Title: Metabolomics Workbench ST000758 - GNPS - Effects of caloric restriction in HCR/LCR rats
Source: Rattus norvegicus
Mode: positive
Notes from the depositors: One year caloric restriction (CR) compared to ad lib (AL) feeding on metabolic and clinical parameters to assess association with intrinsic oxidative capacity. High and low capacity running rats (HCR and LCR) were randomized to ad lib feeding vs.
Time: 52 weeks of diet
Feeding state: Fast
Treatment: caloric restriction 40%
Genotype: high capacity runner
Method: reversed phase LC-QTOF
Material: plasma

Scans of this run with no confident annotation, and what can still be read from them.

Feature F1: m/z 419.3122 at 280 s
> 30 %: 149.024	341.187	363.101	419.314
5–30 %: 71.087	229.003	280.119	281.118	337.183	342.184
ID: Main product ions: 149.024 C8H5O3+, 71.087 C5H11+. Tentative composition C26H43O4+.

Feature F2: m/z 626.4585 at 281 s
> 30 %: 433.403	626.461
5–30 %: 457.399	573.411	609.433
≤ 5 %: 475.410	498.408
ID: Fragment formulas: 573.411 C35H57O6+, 433.403 C29H53O2+. Ion C35H64NO8+, likely [M+NH4]+ of C35H60O8; structure open. Estimated probability 0.82.
Possible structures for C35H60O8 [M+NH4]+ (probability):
  14% CCCCCCCCCCCCCCCCCCCCCCCc1cc(O)cc(OC2OC(C(=O)O)C(O)C(O)C2O)c1 (in silico)
  3% CCCCCCCCCCCCCCCCCCCCCc1cc(OC)c(C)c(OC2OC(C(=O)O)C(O)C(O)C2O)c1 (in silico)
  83% not listed

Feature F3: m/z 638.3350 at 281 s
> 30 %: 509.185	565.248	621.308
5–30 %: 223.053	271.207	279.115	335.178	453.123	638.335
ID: Tentative composition C33H54NO7P2+. Estimated probability 0.59.
Possible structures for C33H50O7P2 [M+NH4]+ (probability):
  39% CC(C)(C)c1ccc(OP2OCC3(CO2)COP(=O)(Oc2ccc(C(C)(C)C)cc2C(C)(C)C)OC3)c(C(C)(C)C)c1
  61% not listed

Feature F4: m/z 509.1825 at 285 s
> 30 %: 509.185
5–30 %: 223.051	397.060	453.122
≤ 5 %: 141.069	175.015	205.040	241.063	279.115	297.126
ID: Likely metal adduct ion. Estimated probability 0.66.

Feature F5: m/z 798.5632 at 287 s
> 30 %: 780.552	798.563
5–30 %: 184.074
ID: Ion C44H81NO9P+, likely [M+H]+ of C44H80NO9P; structure open. Class: Glycerophospholipids. Estimated probability 0.89.

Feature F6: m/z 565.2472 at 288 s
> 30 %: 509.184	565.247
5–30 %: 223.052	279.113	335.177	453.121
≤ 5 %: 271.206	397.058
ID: Tentative composition C29H43O7P2+. Estimated probability 0.58.

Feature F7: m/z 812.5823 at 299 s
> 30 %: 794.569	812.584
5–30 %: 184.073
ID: Tentative composition C45H83NO9P+.

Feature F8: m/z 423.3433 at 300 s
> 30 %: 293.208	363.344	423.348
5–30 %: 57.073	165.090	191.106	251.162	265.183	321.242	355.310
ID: Not annotated.

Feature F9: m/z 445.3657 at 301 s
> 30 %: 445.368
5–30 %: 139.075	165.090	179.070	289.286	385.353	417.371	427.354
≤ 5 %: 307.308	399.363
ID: Tentative composition C29H49O3+.

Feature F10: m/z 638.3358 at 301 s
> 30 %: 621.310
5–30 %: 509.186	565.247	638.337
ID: Fragments: 621.310 C33H51O7P2+, 565.247 C29H43O7P2+. Tentative composition C33H54NO7P2+. Estimated probability 0.59.
Possible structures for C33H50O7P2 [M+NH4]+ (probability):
  38% CC(C)(C)c1ccc(OP2OCC3(CO2)COP(=O)(Oc2ccc(C(C)(C)C)cc2C(C)(C)C)OC3)c(C(C)(C)C)c1
  62% not listed

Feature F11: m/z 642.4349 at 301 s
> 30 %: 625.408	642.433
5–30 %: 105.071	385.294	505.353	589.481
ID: Tentative composition C38H60NO7+. Estimated probability 0.51.
Possible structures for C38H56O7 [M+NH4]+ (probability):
  10% CCCCCCCCCCCCCCCC(=O)OCC(O)C1OC(c2ccc(C)cc2)OC2COC(c3ccc(C)cc3)OC21 (in silico)
  90% not listed

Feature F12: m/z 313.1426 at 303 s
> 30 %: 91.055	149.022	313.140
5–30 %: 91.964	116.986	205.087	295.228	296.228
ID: Peaks explained: 149.022 C8H5O3+, 91.055 C7H7+. Likely Benzyl butyl phthalate, CCCCOC(=O)c1ccccc1C(=O)OCc1ccccc1 or a close isomer (C19H20O4, [M+H]+). Class: Benzene and substituted derivatives. Estimated probability 0.80.
Possible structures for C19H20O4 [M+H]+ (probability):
  44% Benzyl butyl phthalate, CCCCOC(=O)c1ccccc1C(=O)OCc1ccccc1
  56% not listed

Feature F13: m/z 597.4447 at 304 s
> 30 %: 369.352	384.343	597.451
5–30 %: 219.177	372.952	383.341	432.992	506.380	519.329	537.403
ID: Tentative composition C38H61O5+. This ion alone may not settle the call. Estimated probability 0.68.

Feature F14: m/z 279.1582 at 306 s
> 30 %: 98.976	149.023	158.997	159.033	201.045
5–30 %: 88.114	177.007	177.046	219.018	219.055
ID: Probably not a sample metabolite as such: calcium adduct ion, CaC10H27N2O4+. Estimated probability 0.73.

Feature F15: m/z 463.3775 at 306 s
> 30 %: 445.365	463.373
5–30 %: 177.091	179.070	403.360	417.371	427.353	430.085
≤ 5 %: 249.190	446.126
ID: Candidate ion formulas, none certain: C29H51O4+ 0.93. The first would be C29H50O4 as [M+H]+. Assuming C29H51O4+: peaks explained: 445.365 C29H49O3+, 417.371 C28H49O2+, 403.360 C27H47O2+, 179.070 C10H11O3+. Losses from the precursor: C2H4O2 to 403.360.

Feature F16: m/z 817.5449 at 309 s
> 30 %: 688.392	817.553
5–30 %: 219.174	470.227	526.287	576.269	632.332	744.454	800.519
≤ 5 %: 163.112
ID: Tentative composition C48H73N4O7+. A better scan would help confirm this. Estimated probability 0.70.

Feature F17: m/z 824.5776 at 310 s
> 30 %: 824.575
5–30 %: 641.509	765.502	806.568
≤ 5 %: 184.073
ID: Tentatively the lipid PC 38:5;O (C46H82NO9P, [M+H]+). Estimated probability 0.59.

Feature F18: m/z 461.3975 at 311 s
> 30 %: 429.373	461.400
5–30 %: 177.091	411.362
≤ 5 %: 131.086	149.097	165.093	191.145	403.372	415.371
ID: Peaks explained: 429.373 C29H49O2+, 411.362 C29H47O+, 177.091 C11H13O2+. Ion C30H53O3+, likely [M+H]+ of C30H52O3; structure open. Estimated probability 0.89.
Possible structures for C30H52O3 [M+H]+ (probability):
  23% COC12OC(C)(CCCC(C)CCCC(C)CCCC(C)C)CCC1=C(C)C(=O)C(C)=C2C
  11% COCc1c(C)c(C)c(O)c2c1OC(C)(CCCC(C)CCCC(C)CCCC(C)C)CC2
  6% COCc1c(C)c2c(c(C)c1O)CCC(C)(CCCC(C)CCCC(C)CCCC(C)C)O2
  6% COC1Cc2c(C)c(O)c(C)c(C)c2OC1(C)CCCC(C)CCCC(C)CCCC(C)C
  6% COC(C)(CCCC(C)CCCC(C)CCCC(C)C)CCC1=C(C)C(=O)C(C)=C(C)C1=O
  48% not listed

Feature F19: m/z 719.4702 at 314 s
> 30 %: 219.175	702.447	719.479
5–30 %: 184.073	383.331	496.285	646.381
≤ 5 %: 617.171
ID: Candidate ion formulas, none certain: C42H63N4O6+ 0.23; C35H67N4O11+ 0.11. Losses from the precursor: NH3 to 702.447.

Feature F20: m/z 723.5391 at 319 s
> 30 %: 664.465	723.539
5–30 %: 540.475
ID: Tentatively the lipid SM 34:2;O2 (C39H77N2O6P, [M+Na]+). Estimated probability 0.55.

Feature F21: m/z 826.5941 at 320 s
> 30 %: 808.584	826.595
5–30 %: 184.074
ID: Fragment formulas: 808.584 C46H83NO8P+, 184.074 C5H15NO4P+. Ion C46H85NO9P+, likely [M+H]+ of C46H84NO9P; structure open. Class: Glycerophospholipids. Estimated probability 0.84.

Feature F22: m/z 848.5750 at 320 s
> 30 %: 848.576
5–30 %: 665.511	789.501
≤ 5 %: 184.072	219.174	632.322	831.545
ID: Likely the lipid PC 38:4;O (C46H84NO9P, [M+Na]+). Estimated probability 0.87.

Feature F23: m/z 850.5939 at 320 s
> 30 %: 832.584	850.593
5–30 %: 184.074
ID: Main product ions: 832.584 C48H83NO8P+, 184.074 C5H15NO4P+. Tentatively the lipid PC 40:6;O (C48H84NO9P, [M+H]+). Estimated probability 0.53.

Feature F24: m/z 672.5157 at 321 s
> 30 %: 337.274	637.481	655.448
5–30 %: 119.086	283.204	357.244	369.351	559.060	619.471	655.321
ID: Tentative composition C39H71NNaO6+. This ion alone may not settle the call. Estimated probability 0.61.

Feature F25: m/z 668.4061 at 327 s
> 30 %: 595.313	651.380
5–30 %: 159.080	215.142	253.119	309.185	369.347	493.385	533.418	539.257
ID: Candidate ion formulas, none certain: C34H58N3O10+ 0.21. Losses from the precursor: NH3 to 651.380.

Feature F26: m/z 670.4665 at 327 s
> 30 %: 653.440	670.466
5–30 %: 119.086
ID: Ion C40H64NO7+, likely [M+NH4]+ of C40H60O7; structure open. Estimated probability 0.79.
Possible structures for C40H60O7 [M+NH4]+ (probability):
  30% CCCCCCCCCCCCCCCCCC(=O)OCC(O)C1OC(c2ccc(C)cc2)OC2COC(c3ccc(C)cc3)OC21
  3% CCCCCCCCCCCCCCCCCC(=O)OCC(O)C1OC(c2ccc(C)c(C)c2)OC2COC(c3ccccc3)OC21 (in silico)
  3% CCCCCCCCCCCCCCCC(=O)OCC(O)C1OC(c2ccc(CC)cc2)OC2COC(c3ccc(CC)cc3)OC21 (in silico)
  64% not listed

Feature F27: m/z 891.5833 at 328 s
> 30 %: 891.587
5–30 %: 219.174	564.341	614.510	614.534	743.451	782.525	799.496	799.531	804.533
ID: Tentative composition C46H85NO13P+. The selected precursor is its M+1 isotope peak. Estimated probability 0.57.

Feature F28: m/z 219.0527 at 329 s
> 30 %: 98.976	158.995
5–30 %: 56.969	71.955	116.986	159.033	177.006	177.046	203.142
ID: Likely metal adduct ion. Estimated probability 0.60.

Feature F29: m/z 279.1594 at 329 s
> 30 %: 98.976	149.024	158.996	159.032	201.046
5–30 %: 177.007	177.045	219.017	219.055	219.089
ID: Probably not a sample metabolite as such: calcium adduct ion, CaC10H27N2O4+. Estimated probability 0.73.

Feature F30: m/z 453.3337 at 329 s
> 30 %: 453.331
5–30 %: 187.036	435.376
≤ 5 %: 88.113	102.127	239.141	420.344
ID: Low-mass fragments fit 102.127 C6H16N+, 88.113 C5H14N+.
